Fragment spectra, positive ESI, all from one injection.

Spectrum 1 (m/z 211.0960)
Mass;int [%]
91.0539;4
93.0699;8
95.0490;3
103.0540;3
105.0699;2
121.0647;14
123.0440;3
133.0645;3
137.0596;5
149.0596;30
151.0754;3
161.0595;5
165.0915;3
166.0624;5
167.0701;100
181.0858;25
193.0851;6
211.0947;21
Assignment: Tentative composition C11H15O4+. A better scan would help confirm this. It comes off at 0.7 min.
Peaks:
m/z 211.0947 precursor
m/z 193.0851 C11H13O3+ loss of H2O
m/z 181.0858 C10H13O3+ loss of CH2O
m/z 167.0701 C9H11O3+ loss of C2H4O
m/z 161.0595 C10H9O2+ loss of CH6O2
m/z 149.0596 C9H9O2+ loss of C2H6O2
m/z 137.0596 C8H9O2+ loss of C3H6O2
m/z 121.0647 C8H9O+ loss of C3H6O3
m/z 93.0699 C7H9+

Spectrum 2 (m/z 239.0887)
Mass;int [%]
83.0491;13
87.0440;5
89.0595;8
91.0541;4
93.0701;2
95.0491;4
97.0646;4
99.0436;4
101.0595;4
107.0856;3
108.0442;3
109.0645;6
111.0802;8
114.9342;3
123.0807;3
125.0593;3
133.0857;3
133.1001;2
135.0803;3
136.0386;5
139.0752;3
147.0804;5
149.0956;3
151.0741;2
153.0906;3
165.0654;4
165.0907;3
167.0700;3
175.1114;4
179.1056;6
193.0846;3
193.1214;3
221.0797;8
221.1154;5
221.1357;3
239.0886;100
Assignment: C10H16NaO5+; most likely C10H16O5 as [M+Na]+. No structure assigned. A better scan would help confirm this. It comes off at 0.8 min.
Peaks:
m/z 239.0886 precursor
m/z 167.0700 C9H11O3+ loss of CH5NaO2
m/z 165.0907 C10H13O2+ loss of H3NaO3
m/z 153.0906 C9H13O2+ loss of CH3NaO3
m/z 147.0804 C10H11O+ loss of H5NaO4
m/z 139.0752 C8H11O2+
m/z 135.0803 C9H11O+
m/z 133.0857 C6H13O3+
m/z 125.0593 C7H9O2+
m/z 123.0807 C8H11O+
m/z 111.0802 C7H11O+
m/z 109.0645 C7H9O+
m/z 107.0856 C8H11+
m/z 101.0595 C5H9O2+
m/z 99.0436 C5H7O2+
m/z 97.0646 C6H9O+
m/z 95.0491 C6H7O+
m/z 93.0701 C7H9+
m/z 91.0541 C7H7+
m/z 89.0595 C4H9O2+
m/z 87.0440 C4H7O2+
m/z 83.0491 C5H7O+

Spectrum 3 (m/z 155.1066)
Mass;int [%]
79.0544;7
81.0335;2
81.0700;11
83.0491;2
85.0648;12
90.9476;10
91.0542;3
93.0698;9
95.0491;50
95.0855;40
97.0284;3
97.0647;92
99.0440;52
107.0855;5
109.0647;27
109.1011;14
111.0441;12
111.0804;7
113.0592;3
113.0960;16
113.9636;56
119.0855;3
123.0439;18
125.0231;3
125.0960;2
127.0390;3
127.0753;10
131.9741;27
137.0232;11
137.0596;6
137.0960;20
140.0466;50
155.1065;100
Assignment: C9H15O2+; most likely C9H14O2 as [M+H]+. No structure assigned. It comes off at 0.8 min.
Peaks:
m/z 155.1065 precursor
m/z 137.0960 C9H13O+ loss of H2O
m/z 127.0753 C7H11O2+ loss of C2H4
m/z 113.0960 C7H13O+ loss of C2H2O
m/z 111.0804 C7H11O+ loss of C2H4O
m/z 111.0441 C6H7O2+ loss of C3H8
m/z 109.1011 C8H13+ loss of CH2O2
m/z 109.0647 C7H9O+ loss of C2H6O
m/z 107.0855 C8H11+ loss of CH4O2
m/z 99.0440 C5H7O2+ loss of C4H8
m/z 97.0647 C6H9O+ loss of C3H6O
m/z 95.0855 C7H11+ loss of C2H4O2
m/z 95.0491 C6H7O+ loss of C3H8O
m/z 93.0698 C7H9+ loss of C2H6O2
m/z 85.0648 C5H9O+ loss of C4H6O
m/z 81.0700 C6H9+ loss of C3H6O2
m/z 79.0544 C6H7+ loss of C3H8O2

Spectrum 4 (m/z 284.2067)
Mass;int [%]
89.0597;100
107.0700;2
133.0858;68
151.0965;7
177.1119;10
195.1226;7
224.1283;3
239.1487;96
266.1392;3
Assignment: [M+NH4]+ of C12H26O6; best candidate, uncertain: 3,6,9,12,15-Pentaoxaheptadecan-1-ol, CCOCCOCCOCCOCCOCCO. It comes off at 0.8 min.
Chance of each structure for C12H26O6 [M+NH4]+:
3,6,9,12,15-Pentaoxaheptadecan-1-ol, CCOCCOCCOCCOCCOCCO, p=55%
not listed, p=45%
Peaks:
m/z 239.1487 C10H23O6+ loss of C2H7N
m/z 195.1226 C8H19O5+ loss of C4H11NO
m/z 151.0965 C6H15O4+
m/z 133.0858 C6H13O3+
m/z 89.0597 C4H9O2+

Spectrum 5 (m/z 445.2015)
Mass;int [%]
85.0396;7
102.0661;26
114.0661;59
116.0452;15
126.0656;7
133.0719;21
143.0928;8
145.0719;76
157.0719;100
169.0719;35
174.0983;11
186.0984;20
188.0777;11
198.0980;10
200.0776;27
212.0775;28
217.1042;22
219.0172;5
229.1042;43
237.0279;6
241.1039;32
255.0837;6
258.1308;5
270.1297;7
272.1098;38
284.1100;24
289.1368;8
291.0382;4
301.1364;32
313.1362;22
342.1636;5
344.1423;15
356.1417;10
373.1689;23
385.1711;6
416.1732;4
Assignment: Small ions: 126.0656 C5H8N3O+, 85.0396 C3H5N2O+. Tentative formulas, best first: C21H29N6O3S+, score 0.13. It comes off at 0.8 min.

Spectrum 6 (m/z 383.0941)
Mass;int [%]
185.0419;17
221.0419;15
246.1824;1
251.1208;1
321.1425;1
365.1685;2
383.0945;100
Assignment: [M+Na]+ of C15H20O10; probably COc1cc(C(=O)OC2OC(CO)C(O)C(O)C2O)cc(O)c1OC or a near isomer. It comes off at 0.9 min.
Chance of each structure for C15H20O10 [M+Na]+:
Glucosyringic acid, COc1cc(C(=O)O)cc(OC)c1OC1OC(CO)C(O)C(O)C1O, p=9%
Benzoic acid + 1O, 2MeO, O-Hex, COc1cc(C(=O)OC2OC(CO)C(O)C(O)C2O)cc(OC)c1O, p=8%
COc1cc(C(=O)OC2OC(CO)C(O)C(O)C2O)cc(O)c1OC, p=4%
not listed, p=79%
Peaks:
m/z 383.0945 precursor
m/z 221.0419 C9H10NaO5+
m/z 185.0419 C6H10NaO5+

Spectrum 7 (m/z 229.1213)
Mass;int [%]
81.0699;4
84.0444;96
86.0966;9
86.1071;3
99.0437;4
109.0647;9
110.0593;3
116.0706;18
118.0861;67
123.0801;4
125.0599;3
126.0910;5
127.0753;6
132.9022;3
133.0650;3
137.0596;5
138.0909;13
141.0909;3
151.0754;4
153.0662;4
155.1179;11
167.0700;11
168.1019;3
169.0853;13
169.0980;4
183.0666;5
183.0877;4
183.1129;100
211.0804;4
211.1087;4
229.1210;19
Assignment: Small ions: 86.0966 C5H12N+. It comes off at 0.9 min.

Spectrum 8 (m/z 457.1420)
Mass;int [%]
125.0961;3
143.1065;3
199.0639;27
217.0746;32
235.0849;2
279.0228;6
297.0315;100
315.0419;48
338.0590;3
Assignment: Tentative formulas, best first: C23H25N2O6S+, score 0.24. It comes off at 0.9 min.

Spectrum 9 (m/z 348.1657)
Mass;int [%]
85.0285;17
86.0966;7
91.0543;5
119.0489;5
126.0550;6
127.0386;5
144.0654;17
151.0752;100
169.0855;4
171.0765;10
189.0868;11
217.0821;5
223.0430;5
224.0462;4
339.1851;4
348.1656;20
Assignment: Tentatively COc1cc(CCO)ccc1OC1OC(CO)C(O)C(O)C1O or a related isomer (C15H22O8, [M+NH4]+). It comes off at 0.9 min.
Peaks:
m/z 348.1656 precursor
m/z 169.0855 C9H13O3+
m/z 151.0752 C9H11O2+
m/z 127.0386 C6H7O3+
m/z 119.0489 C8H7O+
m/z 91.0543 C7H7+
m/z 85.0285 C4H5O2+

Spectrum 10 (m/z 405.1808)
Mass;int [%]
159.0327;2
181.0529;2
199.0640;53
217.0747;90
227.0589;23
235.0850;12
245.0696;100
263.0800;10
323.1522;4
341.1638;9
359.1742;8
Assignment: Tentative formulas, best first: C16H29N4O6S+, score 0.09. It comes off at 0.9 min.

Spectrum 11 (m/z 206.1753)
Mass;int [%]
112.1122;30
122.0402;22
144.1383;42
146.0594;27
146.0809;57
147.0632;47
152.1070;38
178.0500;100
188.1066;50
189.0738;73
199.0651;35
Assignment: Tentative composition C10H24NO3+. A better scan would help confirm this. It comes off at 0.9 min.

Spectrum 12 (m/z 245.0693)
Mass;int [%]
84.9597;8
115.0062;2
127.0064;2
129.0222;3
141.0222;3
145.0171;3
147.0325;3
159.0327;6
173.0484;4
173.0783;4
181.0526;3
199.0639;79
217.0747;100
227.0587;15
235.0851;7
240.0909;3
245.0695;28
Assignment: Likely metal adduct ion. It comes off at 0.9 min.

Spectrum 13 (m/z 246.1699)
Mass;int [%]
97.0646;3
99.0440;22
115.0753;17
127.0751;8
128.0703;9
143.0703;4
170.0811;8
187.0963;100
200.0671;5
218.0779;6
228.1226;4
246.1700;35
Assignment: C12H24NO4+; most likely C12H24NO4 as [M]+. No structure assigned. It comes off at 1.0 min.
Peaks:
m/z 246.1700 precursor
m/z 187.0963 C9H15O4+ loss of C3H9N
m/z 128.0703 C6H10NO2+
m/z 127.0751 C7H11O2+
m/z 115.0753 C6H11O2+
m/z 99.0440 C5H7O2+

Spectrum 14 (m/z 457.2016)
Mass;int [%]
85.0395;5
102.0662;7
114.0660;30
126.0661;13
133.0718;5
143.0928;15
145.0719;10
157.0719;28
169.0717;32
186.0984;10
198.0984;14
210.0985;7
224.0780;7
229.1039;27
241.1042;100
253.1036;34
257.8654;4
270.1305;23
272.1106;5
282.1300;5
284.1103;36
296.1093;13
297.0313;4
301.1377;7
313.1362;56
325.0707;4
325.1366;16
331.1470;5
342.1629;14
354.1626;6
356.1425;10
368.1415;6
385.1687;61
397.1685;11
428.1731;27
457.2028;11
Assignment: Small ions: 85.0395 C3H5N2O+. Tentative formulas, best first: C22H29N6O3S+, score 0.12. It comes off at 1.0 min.

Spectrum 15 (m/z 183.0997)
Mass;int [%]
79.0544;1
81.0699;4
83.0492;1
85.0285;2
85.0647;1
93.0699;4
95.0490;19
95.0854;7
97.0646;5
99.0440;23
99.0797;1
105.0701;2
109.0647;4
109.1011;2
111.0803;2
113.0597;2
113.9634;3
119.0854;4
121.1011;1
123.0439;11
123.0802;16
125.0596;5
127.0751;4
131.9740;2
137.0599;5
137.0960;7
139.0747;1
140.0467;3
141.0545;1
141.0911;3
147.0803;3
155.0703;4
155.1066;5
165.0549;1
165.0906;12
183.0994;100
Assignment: Small ions: 155.0703 C8H11O3+, 141.0911 C8H13O2+, 119.0854 C9H11+, 109.1011 C8H13+, 95.0854 C7H11+, 93.0699 C7H9+, 85.0285 C4H5O2+, 81.0699 C6H9+, 79.0544 C6H7+. It comes off at 1.0 min.

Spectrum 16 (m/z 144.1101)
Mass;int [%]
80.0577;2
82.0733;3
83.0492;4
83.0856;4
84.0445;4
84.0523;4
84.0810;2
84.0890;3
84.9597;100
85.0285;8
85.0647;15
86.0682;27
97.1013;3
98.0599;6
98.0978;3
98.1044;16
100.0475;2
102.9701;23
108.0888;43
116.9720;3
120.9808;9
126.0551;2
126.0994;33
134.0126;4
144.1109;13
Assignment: The ion is C8H15O2+. What was isolated is the M+1 isotope of that ion. It comes off at 1.0 min.

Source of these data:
Species named by the depositors: Homo sapiens
MS platform: Q Exactive
Study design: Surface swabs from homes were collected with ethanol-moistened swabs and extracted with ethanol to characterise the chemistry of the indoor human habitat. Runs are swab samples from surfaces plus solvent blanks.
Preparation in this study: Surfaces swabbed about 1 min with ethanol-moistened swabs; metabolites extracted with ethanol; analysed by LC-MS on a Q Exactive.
Setting: house
Material: surface swab
Extract: ethanol
Dataset: Homechem LCMS data
